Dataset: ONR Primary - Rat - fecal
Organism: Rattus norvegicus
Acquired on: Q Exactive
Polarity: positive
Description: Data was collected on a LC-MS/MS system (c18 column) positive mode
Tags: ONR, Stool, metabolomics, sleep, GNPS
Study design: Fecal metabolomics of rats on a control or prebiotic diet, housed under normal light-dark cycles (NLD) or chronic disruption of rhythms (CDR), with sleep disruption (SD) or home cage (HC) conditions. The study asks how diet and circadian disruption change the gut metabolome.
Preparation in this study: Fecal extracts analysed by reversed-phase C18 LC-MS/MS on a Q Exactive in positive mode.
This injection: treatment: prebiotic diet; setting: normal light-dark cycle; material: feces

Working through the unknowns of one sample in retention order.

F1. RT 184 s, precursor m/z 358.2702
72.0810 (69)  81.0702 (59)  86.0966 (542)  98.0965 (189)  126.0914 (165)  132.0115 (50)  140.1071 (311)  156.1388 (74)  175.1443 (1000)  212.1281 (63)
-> Ion C18H36N3O4+, likely [M+H]+ of C18H35N3O4; structure open.
Assigned peaks: 212.1281 C11H18NO3+ (C7H18N2O lost); 175.1443 C8H19N2O2+ (C10H17NO2 lost); 156.1388 C9H18NO+; 140.1071 C8H14NO+; 126.0914 C7H12NO+; 98.0965 C6H12N+; 86.0966 C5H12N+; 81.0702 C6H9+; 72.0810 C4H10N+

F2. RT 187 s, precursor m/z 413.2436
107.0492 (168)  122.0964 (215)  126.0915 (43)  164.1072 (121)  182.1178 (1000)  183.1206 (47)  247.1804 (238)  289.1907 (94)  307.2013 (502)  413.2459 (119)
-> Tentative composition C24H33N2O4+.
Assigned peaks: 413.2459 precursor; 307.2013 C17H27N2O3+ (C7H6O lost); 289.1907 C17H25N2O2+ (C7H8O2 lost); 247.1804 C15H23N2O+ (C9H10O3 lost); 182.1178 C10H16NO2+; 164.1072 C10H14NO+; 126.0915 C7H12NO+; 122.0964 C8H12N+; 107.0492 C7H7O+

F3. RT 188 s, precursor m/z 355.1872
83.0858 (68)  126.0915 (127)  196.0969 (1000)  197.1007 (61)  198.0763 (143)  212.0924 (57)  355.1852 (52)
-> Small ions: 126.0915 C7H12NO+, 83.0858 C6H11+. Formula candidates: C17H27N2O6+, score 0.34.
